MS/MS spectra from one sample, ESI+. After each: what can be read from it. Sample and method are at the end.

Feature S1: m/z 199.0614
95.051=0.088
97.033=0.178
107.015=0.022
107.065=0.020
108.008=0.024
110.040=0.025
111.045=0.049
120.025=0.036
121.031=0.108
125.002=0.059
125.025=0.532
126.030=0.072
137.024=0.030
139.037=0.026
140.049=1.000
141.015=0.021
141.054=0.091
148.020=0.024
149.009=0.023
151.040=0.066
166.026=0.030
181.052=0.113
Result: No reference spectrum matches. Tentative formulas, best first: C10H7N4O+ 0.30. Mass differences fit H2O to 181.052. Observed at 154 s.

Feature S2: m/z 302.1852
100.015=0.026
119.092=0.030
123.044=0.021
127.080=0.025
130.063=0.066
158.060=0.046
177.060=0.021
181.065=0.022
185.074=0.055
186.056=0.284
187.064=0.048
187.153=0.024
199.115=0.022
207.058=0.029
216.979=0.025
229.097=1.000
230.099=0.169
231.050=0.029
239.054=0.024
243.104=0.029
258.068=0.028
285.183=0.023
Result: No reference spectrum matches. Tentative formulas, best first: C17H24N3O2+ 0.53; C15H29NO3P+ 0.09. Top candidate: [M+H]+ of C17H23N3O2. If C17H24N3O2+: fragments: 229.097 C13H13N2O2+, 186.056 C11H8NO2+, 158.060 C10H8NO+, 130.063 C9H8N+. Observed at 189 s.

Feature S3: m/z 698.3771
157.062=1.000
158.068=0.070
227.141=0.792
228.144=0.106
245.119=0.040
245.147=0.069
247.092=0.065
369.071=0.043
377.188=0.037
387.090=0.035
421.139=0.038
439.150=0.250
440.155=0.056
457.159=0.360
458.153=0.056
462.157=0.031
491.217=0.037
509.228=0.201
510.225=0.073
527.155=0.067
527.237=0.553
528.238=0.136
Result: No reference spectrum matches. No formula scored well. Observed at 245 s.

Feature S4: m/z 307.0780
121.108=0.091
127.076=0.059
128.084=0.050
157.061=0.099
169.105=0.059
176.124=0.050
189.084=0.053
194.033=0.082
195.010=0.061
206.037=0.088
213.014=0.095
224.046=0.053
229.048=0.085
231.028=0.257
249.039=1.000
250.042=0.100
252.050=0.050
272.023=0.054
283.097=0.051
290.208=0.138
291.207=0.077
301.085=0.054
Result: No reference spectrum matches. No formula scored well. Observed at 245 s.

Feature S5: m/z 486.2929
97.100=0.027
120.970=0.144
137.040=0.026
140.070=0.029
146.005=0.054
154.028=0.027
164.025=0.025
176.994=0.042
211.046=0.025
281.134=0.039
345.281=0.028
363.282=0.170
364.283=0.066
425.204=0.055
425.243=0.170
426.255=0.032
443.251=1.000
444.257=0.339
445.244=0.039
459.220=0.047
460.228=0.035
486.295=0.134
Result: Probably LPE O-18:2, C23H46NO6P, as [M+Na]+. Estimated probability 0.83. Observed at 349 s.
Peak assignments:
120.970: C2H2O4P+
425.243: C21H39NaO5P+ (loss of C2H7NO)
443.251: C21H41NaO6P+ (loss of C2H5N)
486.295: C23H46NNaO6P+ precursor

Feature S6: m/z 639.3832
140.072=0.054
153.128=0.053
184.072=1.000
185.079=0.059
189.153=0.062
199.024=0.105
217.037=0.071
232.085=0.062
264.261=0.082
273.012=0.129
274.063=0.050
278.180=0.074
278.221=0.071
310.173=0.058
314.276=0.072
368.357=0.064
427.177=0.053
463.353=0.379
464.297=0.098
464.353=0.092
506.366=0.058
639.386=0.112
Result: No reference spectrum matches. No formula scored well. Mass differences fit C6H8O6 to 463.353. Low-mass fragments fit 140.072 C7H10NO2+. Observed at 418 s.

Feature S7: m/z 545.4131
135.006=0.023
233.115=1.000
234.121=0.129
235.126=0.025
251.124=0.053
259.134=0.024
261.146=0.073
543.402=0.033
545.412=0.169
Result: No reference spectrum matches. Tentative formulas, best first: C29H57N2O7+ 0.11. Observed at 541 s.

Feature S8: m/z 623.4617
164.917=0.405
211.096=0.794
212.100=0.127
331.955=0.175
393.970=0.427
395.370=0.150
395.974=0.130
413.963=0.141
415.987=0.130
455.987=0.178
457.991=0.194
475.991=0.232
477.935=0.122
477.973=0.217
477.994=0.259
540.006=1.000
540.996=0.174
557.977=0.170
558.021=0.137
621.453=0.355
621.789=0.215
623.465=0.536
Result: Best ion formula, uncertain: C38H64NaO5+. This ion alone may not settle the call. Observed at 557 s.

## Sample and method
Source given for the study: animalia
Acquired on: maXis
Preparation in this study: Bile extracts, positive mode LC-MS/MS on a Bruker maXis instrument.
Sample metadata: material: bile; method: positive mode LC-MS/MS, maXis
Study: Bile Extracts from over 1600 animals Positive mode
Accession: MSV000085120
